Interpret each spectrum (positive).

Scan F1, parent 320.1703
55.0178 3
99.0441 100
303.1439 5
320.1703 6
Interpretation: Fragment formulas: 303.1439 C14H23O7+, 99.0441 C5H7O2+. [M+NH4]+ of C14H22O7, probably Tetraethylene glycol diacrylate, C=CC(=O)OCCOCCOCCOCCOC(=O)C=C. Confidence 0.74.
Structure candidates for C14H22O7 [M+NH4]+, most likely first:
- Tetraethylene glycol diacrylate, C=CC(=O)OCCOCCOCCOCCOC(=O)C=C: 0.74
- other: 0.26

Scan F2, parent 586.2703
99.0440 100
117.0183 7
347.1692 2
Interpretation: Tentative composition C24H44NO15+. Confidence 0.51.

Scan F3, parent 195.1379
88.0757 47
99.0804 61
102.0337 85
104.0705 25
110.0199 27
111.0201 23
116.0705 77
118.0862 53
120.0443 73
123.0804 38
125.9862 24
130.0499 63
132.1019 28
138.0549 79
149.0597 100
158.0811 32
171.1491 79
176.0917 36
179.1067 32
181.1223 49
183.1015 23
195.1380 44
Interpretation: Small ions: 123.0804 C8H11O+, 99.0804 C6H11O+. No formula scored well. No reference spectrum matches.

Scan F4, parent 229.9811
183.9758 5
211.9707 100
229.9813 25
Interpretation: Precursor loses H2O to 211.9707. Likely formula C8H8BrNO2 ([M+H]+, ion C8H9BrNO2+). Confidence 1.00.
Structure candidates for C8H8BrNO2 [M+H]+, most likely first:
- 2-amino-3-bromo-5-methylbenzoic acid, Cc1cc(Br)c(N)c(C(=O)O)c1: 0.07
- 2-amino-5-bromo-3-methylbenzoic acid, Cc1cc(Br)cc(C(=O)O)c1N: 0.06
- other: 0.87

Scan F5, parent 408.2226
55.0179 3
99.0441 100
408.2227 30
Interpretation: Tentatively C=CC(=O)OCCOCCOCCOCCOCCOCCOC(=O)C=C (C18H30O9, [M+NH4]+). Confidence 0.63.
Structure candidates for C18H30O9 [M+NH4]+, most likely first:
- C=CC(=O)OCCOCCOCCOCCOCCOCCOC(=O)C=C: 0.63
- C=CC(=O)OC(C)OCCOCCOCCOCCOC(C)OC(=O)C=C: 0.05
- other: 0.32

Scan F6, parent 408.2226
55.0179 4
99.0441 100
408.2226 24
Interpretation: Tentatively C=CC(=O)OCCOCCOCCOCCOCCOCCOC(=O)C=C (C18H30O9, [M+NH4]+). Confidence 0.63.
Structure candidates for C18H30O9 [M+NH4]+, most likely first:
- C=CC(=O)OCCOCCOCCOCCOCCOCCOC(=O)C=C: 0.63
- C=CC(=O)OC(C)OCCOCCOCCOCCOC(C)OC(=O)C=C: 0.05
- other: 0.32

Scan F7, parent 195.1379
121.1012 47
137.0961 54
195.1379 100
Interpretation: The ion is C12H19O2+. Confidence 0.99.

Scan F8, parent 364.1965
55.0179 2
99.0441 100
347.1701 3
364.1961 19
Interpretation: [M+NH4]+ of C16H26O8, probably C=CC(=O)OCCOCCOCCOCCOCCOC(=O)C=C. Confidence 0.74.
Structure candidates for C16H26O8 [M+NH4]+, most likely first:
- C=CC(=O)OCCOCCOCCOCCOCCOC(=O)C=C: 0.74
- other: 0.26

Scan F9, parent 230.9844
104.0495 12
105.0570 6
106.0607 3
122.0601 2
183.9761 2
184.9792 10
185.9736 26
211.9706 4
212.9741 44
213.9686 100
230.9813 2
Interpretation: Precursor loses H2O to 212.9741. The ion is C8H9BrNO2+. The selected precursor is its M+1 isotope peak.

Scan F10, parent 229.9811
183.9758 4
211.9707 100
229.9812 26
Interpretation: Precursor loses H2O to 211.9707. Likely formula C8H8BrNO2 ([M+H]+, ion C8H9BrNO2+). Confidence 1.00.
Structure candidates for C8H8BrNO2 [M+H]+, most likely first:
- 2-amino-3-bromo-5-methylbenzoic acid, Cc1cc(Br)c(N)c(C(=O)O)c1: 0.07
- 2-amino-5-bromo-3-methylbenzoic acid, Cc1cc(Br)cc(C(=O)O)c1N: 0.06
- other: 0.87

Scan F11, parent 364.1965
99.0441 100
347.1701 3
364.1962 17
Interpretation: [M+NH4]+ of C16H26O8, probably C=CC(=O)OCCOCCOCCOCCOCCOC(=O)C=C. Confidence 0.74.
Structure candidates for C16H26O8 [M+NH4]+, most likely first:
- C=CC(=O)OCCOCCOCCOCCOCCOC(=O)C=C: 0.74
- other: 0.26

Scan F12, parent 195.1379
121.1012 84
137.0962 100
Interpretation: The ion is C12H19O2+. Confidence 0.99.

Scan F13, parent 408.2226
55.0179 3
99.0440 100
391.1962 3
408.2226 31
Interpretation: Tentative composition C18H34NO9+. Confidence 0.76.

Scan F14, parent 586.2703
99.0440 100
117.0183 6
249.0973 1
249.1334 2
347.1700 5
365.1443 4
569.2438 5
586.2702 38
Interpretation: Tentative composition C24H44NO15+. Confidence 0.51.

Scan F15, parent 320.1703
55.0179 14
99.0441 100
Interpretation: [M+NH4]+ of C14H22O7, probably Tetraethylene glycol diacrylate, C=CC(=O)OCCOCCOCCOCCOC(=O)C=C. Confidence 0.74.
Structure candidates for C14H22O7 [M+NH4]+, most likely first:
- Tetraethylene glycol diacrylate, C=CC(=O)OCCOCCOCCOCCOC(=O)C=C: 0.74
- other: 0.26

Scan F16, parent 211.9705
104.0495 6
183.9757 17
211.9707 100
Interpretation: Precursor loses CO to 183.9757. Fragments: 183.9757 C7H7BrN+, 104.0495 C7H6N+. The ion is C8H7BrNO+. Confidence 0.99.
Structure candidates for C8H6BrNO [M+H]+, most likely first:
- 4-bromo-1,3-dihydroindol-2-one, O=C1Cc2c(Br)cccc2N1: 0.04
- 5-Bromooxindole, O=C1Cc2cc(Br)ccc2N1: 0.04
- 7-bromo-1,3-dihydroindol-2-one, O=C1Cc2cccc(Br)c2N1: 0.03
- other: 0.89

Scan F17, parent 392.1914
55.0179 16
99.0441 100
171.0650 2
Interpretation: Likely formula C17H26O9 ([M+NH4]+, ion C17H30NO9+). Likely class: Carboxylic acids and derivatives. Confidence 0.95.
Structure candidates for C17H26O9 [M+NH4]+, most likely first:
- C=CC(=O)OCCOCCOCCOCCOC(=O)CCOC(=O)C=C (in silico): 0.17
- other: 0.83

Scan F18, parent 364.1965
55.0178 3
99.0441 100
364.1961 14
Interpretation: [M+NH4]+ of C16H26O8, probably C=CC(=O)OCCOCCOCCOCCOCCOC(=O)C=C. Likely class: Carboxylic acids and derivatives. Confidence 0.74.
Structure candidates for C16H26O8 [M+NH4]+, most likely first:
- C=CC(=O)OCCOCCOCCOCCOCCOC(=O)C=C: 0.74
- other: 0.26

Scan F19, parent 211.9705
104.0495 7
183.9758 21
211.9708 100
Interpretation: Precursor loses CO to 183.9758. Peaks explained: 183.9758 C7H7BrN+, 104.0495 C7H6N+. The ion is C8H7BrNO+. Confidence 0.99.
Structure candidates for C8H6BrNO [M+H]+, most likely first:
- 4-bromo-1,3-dihydroindol-2-one, O=C1Cc2c(Br)cccc2N1: 0.04
- 5-Bromooxindole, O=C1Cc2cc(Br)ccc2N1: 0.04
- 7-bromo-1,3-dihydroindol-2-one, O=C1Cc2cccc(Br)c2N1: 0.03
- other: 0.89

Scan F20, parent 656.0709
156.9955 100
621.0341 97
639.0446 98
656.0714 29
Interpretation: Likely inorganic or metal-containing ion. A better scan would help confirm this. Confidence 0.78.

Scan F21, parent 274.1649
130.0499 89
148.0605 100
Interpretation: Likely formula C13H23NO5 ([M+H]+, ion C13H24NO5+). Confidence 0.88.

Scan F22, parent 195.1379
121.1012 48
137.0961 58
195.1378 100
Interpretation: The ion is C12H19O2+. Confidence 0.99.
